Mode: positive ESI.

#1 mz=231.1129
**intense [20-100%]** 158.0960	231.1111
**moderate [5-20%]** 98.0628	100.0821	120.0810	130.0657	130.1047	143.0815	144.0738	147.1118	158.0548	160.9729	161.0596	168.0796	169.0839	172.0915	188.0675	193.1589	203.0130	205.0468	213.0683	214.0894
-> Tentatively Tetrahydroharman-3-carboxylic acid, CC1NC(C(=O)O)Cc2c1[nH]c1ccccc21 or a related isomer (C13H14N2O2, [M+H]+). Eluted at 116 s.

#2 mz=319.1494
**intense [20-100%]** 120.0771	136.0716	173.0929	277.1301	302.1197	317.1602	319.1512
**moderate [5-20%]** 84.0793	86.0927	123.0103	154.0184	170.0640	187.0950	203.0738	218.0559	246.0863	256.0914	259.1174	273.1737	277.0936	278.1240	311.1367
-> Tentative composition C14H19N6O3+. This scan alone may not settle the call. Eluted at 108 s.

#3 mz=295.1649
**intense [20-100%]** 86.0967 [C5H12N+]	120.0805 [C8H10N+]	136.0755 [C8H10NO+]	166.0874	295.1653 [precursor]
**moderate [5-20%]** 84.0341	119.0483 [C8H7O+]	132.0988	173.1239	184.0983	186.0871	191.1186	192.1187	206.1180	218.0823	221.9068	231.1065	245.0891	251.0698	272.1466	276.1261	278.1412
-> Tentatively H-Tyr-Ile-OH, CCC(C)C(NC(=O)C(N)Cc1ccc(O)cc1)C(=O)O or a related isomer (C15H22N2O4, [M+H]+). Class: Carboxylic acids and derivatives. Eluted at 108 s.
Structure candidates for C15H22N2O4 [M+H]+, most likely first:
  H-Tyr-Leu-OH, CC(C)CC(NC(=O)C(N)Cc1ccc(O)cc1)C(=O)O, p=0.10
  H-Tyr-Ile-OH, CCC(C)C(NC(=O)C(N)Cc1ccc(O)cc1)C(=O)O, p=0.05
  H-Leu-Tyr-OH, CC(C)CC(N)C(=O)NC(Cc1ccc(O)cc1)C(=O)O, p=0.04
  CCCCC(NC(=O)C(N)Cc1ccc(O)cc1)C(=O)O, p=0.04
  something else, p=0.77

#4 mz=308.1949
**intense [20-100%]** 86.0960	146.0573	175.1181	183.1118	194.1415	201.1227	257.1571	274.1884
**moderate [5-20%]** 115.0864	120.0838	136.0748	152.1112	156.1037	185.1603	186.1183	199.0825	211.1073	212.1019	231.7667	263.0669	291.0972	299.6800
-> By mass alone: 115.0864 C5H11N2O+, 86.0960 C5H12N+. Formula: undetermined. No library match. Eluted at 108 s.

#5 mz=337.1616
**intense [20-100%]** 234.1217 [C12H16N3O2+]	252.1338 [C12H18N3O3+ loss of C2H3N3O]
**moderate [5-20%]** 86.0339	116.0718	150.0555	164.0693 [C9H10NO2+]	176.0702 [C10H10NO2+]	182.0801 [C9H12NO3+]	201.0965 [C7H13N4O3+]	213.1630	217.0772	217.1025 [C6H13N6O3+]	235.1252	289.1203	306.0776	318.1433 [C14H18N6O3+•]	319.1492 [C14H19N6O3+ loss of H2O]	320.1678	328.1285	335.1539	335.2017	337.1581 [precursor]
-> Tentative composition C14H21N6O4+. This ion alone may not settle the call. Eluted at 110 s.

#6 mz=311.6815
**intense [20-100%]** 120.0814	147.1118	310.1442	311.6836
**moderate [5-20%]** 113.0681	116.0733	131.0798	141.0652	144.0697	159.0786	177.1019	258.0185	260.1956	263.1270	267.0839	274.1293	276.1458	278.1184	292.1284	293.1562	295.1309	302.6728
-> Formula: undetermined. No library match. Eluted at 117 s.

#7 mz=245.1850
**intense [20-100%]** 86.0961 [C5H12N+]	245.1843 [precursor]
**moderate [5-20%]** 87.0994	105.0387	116.0679	130.0894	132.0990	136.0880	144.0427	146.0582	147.1115 [C6H15N2O2+ loss of C6H10O]	150.0163	167.0835	184.9427	186.0151	192.0312	198.0955	201.1203	213.0440	216.0848	219.0627	236.0453
-> C12H25N2O3+; most likely C12H24N2O3 as [M+H]+. No structure assigned. Class: Carboxylic acids and derivatives. Eluted at 113 s.
Structure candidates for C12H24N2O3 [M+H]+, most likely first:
  Leucylleucine, CC(C)CC(N)C(=O)NC(CC(C)C)C(=O)O, p=0.24
  H-Leu-Ile-OH, CCC(C)C(NC(=O)C(N)CC(C)C)C(=O)O, p=0.08
  something else, p=0.68

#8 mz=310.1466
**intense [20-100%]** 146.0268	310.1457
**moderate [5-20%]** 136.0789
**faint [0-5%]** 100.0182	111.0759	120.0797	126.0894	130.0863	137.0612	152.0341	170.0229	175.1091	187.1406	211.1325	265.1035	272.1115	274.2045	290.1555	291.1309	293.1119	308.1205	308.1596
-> By mass alone: 130.0863 C6H12NO2+, 120.0797 C8H10N+. Ranked ion formulas (unconfirmed): C16H24NO3S+, score 0.47. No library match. Eluted at 116 s.

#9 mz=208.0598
**intense [20-100%]** 162.0545 [C9H8NO2+ loss of CH2O2]	208.0597 [precursor]
**moderate [5-20%]** 134.0601 [C8H8NO+ loss of C2H2O3]	144.0437 [C9H6NO+ loss of CH2O2 + H2O]	147.0836
**faint [0-5%]** 136.0725	163.0594	181.0532
-> C10H10NO4+; most likely C10H9NO4 as [M+H]+. No structure assigned. This scan alone may not settle the call. Eluted at 108 s.
Structure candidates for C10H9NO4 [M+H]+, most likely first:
  2-(6-hydroxy-2-oxo-1,3-dihydroindol-3-yl)acetic acid, O=C(O)CC1C(=O)Nc2cc(O)ccc21, p=0.07
  2-(7-hydroxy-2-oxo-1,3-dihydroindol-3-yl)acetic acid, O=C(O)CC1C(=O)Nc2c(O)cccc21, p=0.06
  2-(5-hydroxy-2-oxo-1,3-dihydroindol-3-yl)acetic acid, O=C(O)CC1C(=O)Nc2ccc(O)cc21 (in silico), p=0.04
  something else, p=0.83

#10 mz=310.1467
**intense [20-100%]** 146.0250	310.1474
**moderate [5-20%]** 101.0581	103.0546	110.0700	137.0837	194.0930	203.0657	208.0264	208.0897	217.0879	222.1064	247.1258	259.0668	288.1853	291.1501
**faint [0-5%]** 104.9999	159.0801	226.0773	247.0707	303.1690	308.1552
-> By mass alone: 110.0700 C5H8N3+, 103.0546 C8H7+. Formula: undetermined. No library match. Eluted at 114 s.

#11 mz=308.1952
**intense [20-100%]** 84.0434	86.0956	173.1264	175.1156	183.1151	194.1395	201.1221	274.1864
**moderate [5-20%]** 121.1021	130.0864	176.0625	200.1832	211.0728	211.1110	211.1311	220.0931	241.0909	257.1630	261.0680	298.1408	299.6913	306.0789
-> By mass alone: 130.0864 C6H12NO2+, 86.0956 C5H12N+, 84.0434 C4H6NO+. Formula: undetermined. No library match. Eluted at 107 s.

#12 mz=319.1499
**intense [20-100%]** 277.1294 [C13H17N4O3+ loss of CH2N2]	302.1231 [C14H16N5O3+ loss of NH3]	319.1491 [precursor]
**moderate [5-20%]** 86.0955 [C5H12N+]	120.0818	150.0527 [C6H6N4O+•]	173.0888	187.0846	230.0918 [C12H12N3O2+ loss of C2H7N3O]	231.0741	259.1188 [C13H15N4O2+ loss of CH4N2O]	278.1305	284.1111	299.1689	303.1255	317.1625	317.1894
**faint [0-5%]** 110.0724	116.0706 [C5H10NO2+]	217.1131	236.0421	275.1629
-> Tentative composition C14H19N6O3+. This scan alone may not settle the call. Eluted at 112 s.

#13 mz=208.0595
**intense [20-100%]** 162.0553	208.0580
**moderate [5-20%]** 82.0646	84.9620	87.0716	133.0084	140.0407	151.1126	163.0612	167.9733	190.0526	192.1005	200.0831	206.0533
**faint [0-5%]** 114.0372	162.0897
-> The ion is C10H10NO4+. This scan alone may not settle the call. Eluted at 115 s.

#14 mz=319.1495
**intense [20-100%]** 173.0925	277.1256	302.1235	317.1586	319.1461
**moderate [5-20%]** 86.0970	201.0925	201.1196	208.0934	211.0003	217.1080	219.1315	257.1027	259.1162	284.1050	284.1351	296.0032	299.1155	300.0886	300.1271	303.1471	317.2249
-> Precursor loses NH3 to 302.1235, C6H10O4 to 173.0925. Formula: undetermined. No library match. Eluted at 107 s.

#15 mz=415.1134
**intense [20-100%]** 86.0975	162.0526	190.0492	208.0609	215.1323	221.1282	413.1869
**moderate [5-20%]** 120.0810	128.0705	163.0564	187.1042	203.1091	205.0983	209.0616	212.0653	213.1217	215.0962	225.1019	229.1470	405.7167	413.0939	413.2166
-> Tentative composition C20H19N2O8+. This ion alone may not settle the call. Eluted at 113 s.

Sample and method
Species: Mus musculus
Acquired on: maXis
Material: feces
Treatment: control with PIC
Title: CalTech murine model autism study
